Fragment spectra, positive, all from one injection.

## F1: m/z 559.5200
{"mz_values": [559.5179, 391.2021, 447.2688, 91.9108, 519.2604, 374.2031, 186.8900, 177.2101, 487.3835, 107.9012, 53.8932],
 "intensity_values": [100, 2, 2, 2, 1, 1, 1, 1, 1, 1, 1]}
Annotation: The ion is C34H68N2NaO2+. This ion alone may not settle the call. Observed at 378 s.

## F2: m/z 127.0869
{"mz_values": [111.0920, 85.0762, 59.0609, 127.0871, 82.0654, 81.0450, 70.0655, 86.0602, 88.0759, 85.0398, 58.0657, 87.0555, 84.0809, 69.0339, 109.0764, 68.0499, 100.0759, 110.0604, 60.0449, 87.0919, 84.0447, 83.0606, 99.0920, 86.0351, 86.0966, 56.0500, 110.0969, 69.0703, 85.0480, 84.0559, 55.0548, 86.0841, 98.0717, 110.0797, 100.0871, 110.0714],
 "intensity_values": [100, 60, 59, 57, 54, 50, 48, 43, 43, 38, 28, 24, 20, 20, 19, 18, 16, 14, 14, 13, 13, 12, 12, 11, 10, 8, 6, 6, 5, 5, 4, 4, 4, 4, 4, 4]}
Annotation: The ion is C6H11N2O+. Confidence 1.00. Observed at 363 s.
Annotated peaks: 127.0871 precursor; 110.0604 C6H8NO+ loss of NH3; 109.0764 C6H9N2+ loss of H2O; 100.0759 C5H10NO+ loss of HCN; 99.0920 C5H11N2+ loss of CO; 88.0759 C4H10NO+ loss of C2HN; 87.0555 C3H7N2O+ loss of C3H4; 86.0602 C4H8NO+ loss of C2H3N; 85.0762 C4H9N2+ loss of C2H2O; 85.0398 C3H5N2O+ loss of C3H6; 84.0809 C5H10N+ loss of HNCO; 84.0447 C4H6NO+ loss of C2H5N; 83.0606 C4H7N2+ loss of C2H4O; 82.0654 C5H8N+ loss of CH3NO; 81.0450 C4H5N2+ loss of C2H6O; 70.0655 C4H8N+ loss of C2H3NO; 69.0703 C5H9+ loss of CH2N2O; 69.0339 C4H5O+ loss of C2H6N2; 68.0499 C4H6N+ loss of C2H5NO; 60.0449 C2H6NO+ loss of C4H5N; 59.0609 C2H7N2+ loss of C4H4O; 58.0657 C3H8N+ loss of C3H3NO; 56.0500 C3H6N+ loss of C3H5NO; 55.0548 C4H7+ loss of C2H4N2O

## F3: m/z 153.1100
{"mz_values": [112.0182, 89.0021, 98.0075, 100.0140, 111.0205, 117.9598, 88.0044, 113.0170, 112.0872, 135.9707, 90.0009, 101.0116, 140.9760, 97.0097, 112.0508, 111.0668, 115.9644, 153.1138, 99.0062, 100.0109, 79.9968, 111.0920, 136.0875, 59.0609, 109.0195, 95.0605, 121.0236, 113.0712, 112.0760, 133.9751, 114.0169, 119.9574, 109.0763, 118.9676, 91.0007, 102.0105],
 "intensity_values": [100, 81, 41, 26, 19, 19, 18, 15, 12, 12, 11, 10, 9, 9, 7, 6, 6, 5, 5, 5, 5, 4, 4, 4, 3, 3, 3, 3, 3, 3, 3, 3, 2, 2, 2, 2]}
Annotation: Unknown. Observed at 392 s.

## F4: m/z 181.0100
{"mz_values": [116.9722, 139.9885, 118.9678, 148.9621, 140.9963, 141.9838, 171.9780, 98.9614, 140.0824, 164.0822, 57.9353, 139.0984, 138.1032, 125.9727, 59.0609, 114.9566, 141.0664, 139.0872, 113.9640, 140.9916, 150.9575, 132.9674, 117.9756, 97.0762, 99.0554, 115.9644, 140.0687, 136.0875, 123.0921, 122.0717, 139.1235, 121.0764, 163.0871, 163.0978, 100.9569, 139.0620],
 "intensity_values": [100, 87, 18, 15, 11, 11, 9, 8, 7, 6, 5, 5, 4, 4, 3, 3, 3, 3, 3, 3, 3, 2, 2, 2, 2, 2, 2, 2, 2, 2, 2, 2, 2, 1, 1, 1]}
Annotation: No annotation. Observed at 417 s.

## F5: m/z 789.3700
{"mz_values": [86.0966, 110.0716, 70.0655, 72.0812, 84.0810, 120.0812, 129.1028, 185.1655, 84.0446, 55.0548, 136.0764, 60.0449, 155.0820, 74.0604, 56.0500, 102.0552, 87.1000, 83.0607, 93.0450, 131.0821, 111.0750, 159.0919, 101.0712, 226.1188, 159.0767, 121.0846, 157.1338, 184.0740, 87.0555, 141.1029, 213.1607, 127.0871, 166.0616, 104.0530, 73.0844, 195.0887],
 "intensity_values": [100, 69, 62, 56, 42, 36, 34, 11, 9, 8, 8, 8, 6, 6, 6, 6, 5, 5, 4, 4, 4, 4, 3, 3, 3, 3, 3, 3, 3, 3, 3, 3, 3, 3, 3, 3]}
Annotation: By mass alone: 155.0820 C7H11N2O2+, 136.0764 C8H10NO+, 129.1028 C6H13N2O+, 120.0812 C8H10N+, 110.0716 C5H8N3+, 102.0552 C4H8NO2+, 86.0966 C5H12N+, 84.0810 C5H10N+, 84.0446 C4H6NO+, 74.0604 C3H8NO+, 72.0812 C4H10N+, 70.0655 C4H8N+, 60.0449 C2H6NO+, 56.0500 C3H6N+, 55.0548 C4H7+. Possible markers: 120.0812 (phenylalanine immonium), 110.0716 (histidine immonium), 84.0810 (lysine or pipecolate immonium). Observed at 469 s.

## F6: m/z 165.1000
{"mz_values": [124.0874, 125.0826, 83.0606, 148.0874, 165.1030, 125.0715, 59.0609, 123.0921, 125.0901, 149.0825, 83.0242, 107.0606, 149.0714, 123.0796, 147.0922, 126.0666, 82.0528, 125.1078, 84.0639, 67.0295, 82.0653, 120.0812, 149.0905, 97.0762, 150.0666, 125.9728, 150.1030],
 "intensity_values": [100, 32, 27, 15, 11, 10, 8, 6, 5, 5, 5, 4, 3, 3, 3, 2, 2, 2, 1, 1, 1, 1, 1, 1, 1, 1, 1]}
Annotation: By mass alone: 149.0825 C7H9N4+, 125.0826 C5H9N4+, 124.0874 C6H10N3+, 123.0921 C7H11N2+, 83.0606 C4H7N2+, 59.0609 C2H7N2+. Observed at 433 s.

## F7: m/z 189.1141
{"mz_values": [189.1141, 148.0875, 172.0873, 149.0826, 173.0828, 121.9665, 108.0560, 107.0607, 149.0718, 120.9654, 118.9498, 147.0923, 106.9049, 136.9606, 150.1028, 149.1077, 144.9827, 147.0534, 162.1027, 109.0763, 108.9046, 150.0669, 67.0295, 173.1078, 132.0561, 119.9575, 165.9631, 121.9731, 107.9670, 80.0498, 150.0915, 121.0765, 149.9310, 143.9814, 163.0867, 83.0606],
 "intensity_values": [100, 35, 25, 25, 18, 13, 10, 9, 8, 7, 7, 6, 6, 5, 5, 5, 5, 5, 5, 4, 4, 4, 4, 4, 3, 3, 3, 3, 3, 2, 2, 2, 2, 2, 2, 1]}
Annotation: Tentative composition C10H13N4+. A better scan would help confirm this. Confidence 0.74. Observed at 457 s.
Annotated peaks: 189.1141 precursor; 173.0828 C9H9N4+ loss of CH4; 172.0873 C10H10N3+ loss of NH3; 162.1027 C9H12N3+ loss of HCN; 150.1028 C8H12N3+ loss of C2HN; 149.1077 C9H13N2+ loss of CN2; 149.0826 C7H9N4+ loss of C3H4; 148.0875 C8H10N3+ loss of C2H3N; 147.0923 C9H11N2+ loss of CH2N2; 132.0561 C7H6N3+ loss of C3H7N; 121.0765 C7H9N2+ loss of C3H4N2; 109.0763 C6H9N2+ loss of C4H4N2; 108.0560 C5H6N3+ loss of C5H7N; 107.0607 C6H7N2+ loss of C4H6N2; 80.0498 C5H6N+; 67.0295 C3H3N2+

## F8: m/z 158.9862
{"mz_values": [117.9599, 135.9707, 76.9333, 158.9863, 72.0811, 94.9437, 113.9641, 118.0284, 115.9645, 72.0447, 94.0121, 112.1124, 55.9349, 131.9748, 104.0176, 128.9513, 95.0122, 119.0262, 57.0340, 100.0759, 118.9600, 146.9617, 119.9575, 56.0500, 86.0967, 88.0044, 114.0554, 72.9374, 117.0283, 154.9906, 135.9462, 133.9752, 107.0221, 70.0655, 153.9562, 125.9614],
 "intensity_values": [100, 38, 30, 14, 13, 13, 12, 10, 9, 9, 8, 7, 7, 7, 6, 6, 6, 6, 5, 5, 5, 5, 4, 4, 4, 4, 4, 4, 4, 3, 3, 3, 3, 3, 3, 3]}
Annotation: Likely chromium adduct ion: CrC2H7N2O3+. Confidence 0.63. Observed at 466 s.

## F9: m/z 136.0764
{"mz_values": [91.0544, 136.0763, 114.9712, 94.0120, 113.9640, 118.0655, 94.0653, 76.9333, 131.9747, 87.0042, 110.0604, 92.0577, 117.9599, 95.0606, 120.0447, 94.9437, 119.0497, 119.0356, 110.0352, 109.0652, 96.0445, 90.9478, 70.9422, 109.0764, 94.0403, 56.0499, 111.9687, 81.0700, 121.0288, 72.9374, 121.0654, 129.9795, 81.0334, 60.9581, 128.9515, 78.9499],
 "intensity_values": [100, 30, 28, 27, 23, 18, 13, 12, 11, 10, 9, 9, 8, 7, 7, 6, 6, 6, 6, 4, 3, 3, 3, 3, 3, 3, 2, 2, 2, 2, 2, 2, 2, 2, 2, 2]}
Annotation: Tentative composition C8H10NO+. Confidence 0.88. Observed at 538 s.
Annotated peaks: 136.0763 precursor; 120.0447 C7H6NO+ loss of CH4; 119.0497 C8H7O+ loss of NH3; 118.0655 C8H8N+ loss of H2O; 110.0604 C6H8NO+ loss of C2H2; 94.0653 C6H8N+ loss of C2H2O; 91.0544 C7H7+ loss of CH3NO

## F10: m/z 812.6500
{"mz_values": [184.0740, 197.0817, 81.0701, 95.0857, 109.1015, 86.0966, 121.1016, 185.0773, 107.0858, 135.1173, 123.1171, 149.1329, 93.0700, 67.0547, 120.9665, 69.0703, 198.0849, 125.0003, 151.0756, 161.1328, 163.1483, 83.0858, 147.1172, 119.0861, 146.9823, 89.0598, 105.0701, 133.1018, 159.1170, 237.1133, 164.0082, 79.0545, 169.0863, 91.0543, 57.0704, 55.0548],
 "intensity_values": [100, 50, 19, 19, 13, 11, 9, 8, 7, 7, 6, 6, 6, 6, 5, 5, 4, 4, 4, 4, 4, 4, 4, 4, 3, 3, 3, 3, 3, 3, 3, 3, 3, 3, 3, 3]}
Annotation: By mass alone: 149.1329 C11H17+, 135.1173 C10H15+, 123.1171 C9H15+, 121.1016 C9H13+, 109.1015 C8H13+, 107.0858 C8H11+, 95.0857 C7H11+, 93.0700 C7H9+, 86.0966 C5H12N+, 81.0701 C6H9+, 67.0547 C5H7+. Observed at 400 s.

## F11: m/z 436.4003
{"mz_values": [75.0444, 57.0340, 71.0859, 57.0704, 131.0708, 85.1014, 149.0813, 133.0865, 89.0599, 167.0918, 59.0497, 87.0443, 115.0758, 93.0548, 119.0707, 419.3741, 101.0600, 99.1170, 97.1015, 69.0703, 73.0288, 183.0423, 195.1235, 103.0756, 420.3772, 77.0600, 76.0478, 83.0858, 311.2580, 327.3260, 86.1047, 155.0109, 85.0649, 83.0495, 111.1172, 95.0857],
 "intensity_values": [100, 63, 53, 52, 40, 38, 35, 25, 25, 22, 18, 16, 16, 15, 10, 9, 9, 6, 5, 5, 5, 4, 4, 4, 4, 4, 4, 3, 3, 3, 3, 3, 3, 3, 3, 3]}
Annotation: Tentatively 3-(2-hydroxy-3-octadecoxypropoxy)propane-1,2-diol, CCCCCCCCCCCCCCCCCCOCC(O)COCC(O)CO or a related isomer (C24H50O5, [M+NH4]+). Confidence 0.52. Observed at 354 s.
Annotated peaks: 419.3741 C24H51O5+ loss of NH3; 195.1235 C8H19O5+; 167.0918 C6H15O5+; 149.0813 C6H13O4+; 131.0708 C6H11O3+; 119.0707 C5H11O3+; 115.0758 C6H11O2+; 103.0756 C5H11O2+; 101.0600 C5H9O2+; 99.1170 C7H15+; 97.1015 C7H13+; 93.0548 C3H9O3+; 87.0443 C4H7O2+; 85.1014 C6H13+; 75.0444 C3H7O2+; 73.0288 C3H5O2+; 71.0859 C5H11+; 69.0703 C5H9+; 59.0497 C3H7O+; 57.0704 C4H9+; 57.0340 C3H5O+
Ranked candidates for C24H50O5 [M+NH4]+: 3-(2-hydroxy-3-octadecoxypropoxy)propane-1,2-diol, CCCCCCCCCCCCCCCCCCOCC(O)COCC(O)CO 26%; CC(C)CCCCCCCCCCCCCCCOCC(O)COCC(O)CO 17%; CCCCCCC(C)CCCCCCCCCCOCC(O)COCC(O)CO 12%; other 45%

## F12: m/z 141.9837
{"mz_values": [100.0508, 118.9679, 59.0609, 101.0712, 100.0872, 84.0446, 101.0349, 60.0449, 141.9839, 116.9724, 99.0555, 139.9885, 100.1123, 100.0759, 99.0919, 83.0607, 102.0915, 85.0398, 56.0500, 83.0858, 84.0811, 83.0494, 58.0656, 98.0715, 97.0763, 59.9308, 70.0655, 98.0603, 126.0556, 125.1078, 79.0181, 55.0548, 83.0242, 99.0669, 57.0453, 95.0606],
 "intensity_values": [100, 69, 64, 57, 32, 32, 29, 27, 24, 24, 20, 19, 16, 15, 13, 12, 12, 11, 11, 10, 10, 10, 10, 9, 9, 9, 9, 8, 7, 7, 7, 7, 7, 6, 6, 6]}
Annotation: By mass alone: 79.0181 C5H3O+. Observed at 359 s.

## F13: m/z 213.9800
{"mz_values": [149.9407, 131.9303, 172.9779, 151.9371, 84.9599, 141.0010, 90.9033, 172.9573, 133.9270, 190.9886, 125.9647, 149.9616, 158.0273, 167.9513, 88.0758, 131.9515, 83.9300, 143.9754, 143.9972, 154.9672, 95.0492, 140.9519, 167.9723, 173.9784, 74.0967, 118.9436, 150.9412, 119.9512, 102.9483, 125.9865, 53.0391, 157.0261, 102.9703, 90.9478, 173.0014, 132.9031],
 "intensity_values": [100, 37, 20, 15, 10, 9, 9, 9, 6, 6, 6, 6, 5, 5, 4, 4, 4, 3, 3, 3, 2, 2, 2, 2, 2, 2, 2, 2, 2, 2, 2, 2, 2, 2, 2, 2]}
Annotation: Reads as inorganic or metal-containing ion. Confidence 0.80. Observed at 526 s.

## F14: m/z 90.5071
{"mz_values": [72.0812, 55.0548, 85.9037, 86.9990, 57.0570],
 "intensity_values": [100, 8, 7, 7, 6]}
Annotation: Unknown. Observed at 360 s.

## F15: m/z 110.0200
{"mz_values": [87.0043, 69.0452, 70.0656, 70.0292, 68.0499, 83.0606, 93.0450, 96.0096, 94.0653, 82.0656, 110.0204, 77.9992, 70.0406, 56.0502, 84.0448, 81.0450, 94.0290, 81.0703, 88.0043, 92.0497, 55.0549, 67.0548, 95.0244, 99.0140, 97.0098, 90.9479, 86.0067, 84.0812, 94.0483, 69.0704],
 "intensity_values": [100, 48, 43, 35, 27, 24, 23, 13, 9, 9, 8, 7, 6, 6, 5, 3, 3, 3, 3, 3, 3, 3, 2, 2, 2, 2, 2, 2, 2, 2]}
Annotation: By mass alone: 70.0292 C3H4NO+. Observed at 348 s.

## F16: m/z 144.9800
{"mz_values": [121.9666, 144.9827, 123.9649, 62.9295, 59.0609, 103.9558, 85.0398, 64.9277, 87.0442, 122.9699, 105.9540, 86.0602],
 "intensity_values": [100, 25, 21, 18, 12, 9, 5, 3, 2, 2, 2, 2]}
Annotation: No confident match or formula. Observed at 421 s.

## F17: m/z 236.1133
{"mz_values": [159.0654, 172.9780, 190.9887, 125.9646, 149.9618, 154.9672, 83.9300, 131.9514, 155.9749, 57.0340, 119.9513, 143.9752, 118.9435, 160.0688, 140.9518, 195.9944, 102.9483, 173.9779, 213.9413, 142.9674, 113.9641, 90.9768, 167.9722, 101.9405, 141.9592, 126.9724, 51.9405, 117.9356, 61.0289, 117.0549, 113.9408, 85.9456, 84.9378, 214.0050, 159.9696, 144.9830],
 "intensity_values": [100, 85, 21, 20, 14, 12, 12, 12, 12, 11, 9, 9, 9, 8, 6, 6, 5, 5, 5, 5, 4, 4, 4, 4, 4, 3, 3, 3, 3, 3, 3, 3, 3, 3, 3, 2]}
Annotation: [M+NH4]+ of C9H14O6; probably triacetin, CC(=O)OCC(COC(C)=O)OC(C)=O or a near isomer. Much of the strong signal is not assigned to this ion. Observed at 483 s.

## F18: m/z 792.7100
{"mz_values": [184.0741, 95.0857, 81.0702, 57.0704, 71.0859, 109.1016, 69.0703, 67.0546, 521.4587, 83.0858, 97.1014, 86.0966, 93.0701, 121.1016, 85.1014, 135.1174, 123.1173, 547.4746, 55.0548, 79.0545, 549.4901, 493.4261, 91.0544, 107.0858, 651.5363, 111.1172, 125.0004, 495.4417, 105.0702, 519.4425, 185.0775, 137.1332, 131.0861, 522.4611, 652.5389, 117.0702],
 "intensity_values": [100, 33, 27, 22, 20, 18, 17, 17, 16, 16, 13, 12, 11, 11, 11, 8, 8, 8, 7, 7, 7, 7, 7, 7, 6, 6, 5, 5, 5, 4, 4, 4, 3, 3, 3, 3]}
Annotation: By mass alone: 135.1174 C10H15+, 123.1173 C9H15+, 121.1016 C9H13+, 111.1172 C8H15+, 109.1016 C8H13+, 107.0858 C8H11+, 97.1014 C7H13+, 95.0857 C7H11+, 93.0701 C7H9+, 91.0544 C7H7+, 86.0966 C5H12N+, 85.1014 C6H13+, 83.0858 C6H11+, 81.0702 C6H9+, 79.0545 C6H7+, 71.0859 C5H11+, 69.0703 C5H9+, 67.0546 C5H7+, 57.0704 C4H9+, 55.0548 C4H7+. Observed at 354 s.

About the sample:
Sample origin: Mus musculus
Mass spectrometer: Q Exactive
Study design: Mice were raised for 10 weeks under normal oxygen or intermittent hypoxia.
Material: aorta
Dataset: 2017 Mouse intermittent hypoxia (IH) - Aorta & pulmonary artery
Tags: intermittent hypoxia, Pulmonary Artery, Aorta
Accession: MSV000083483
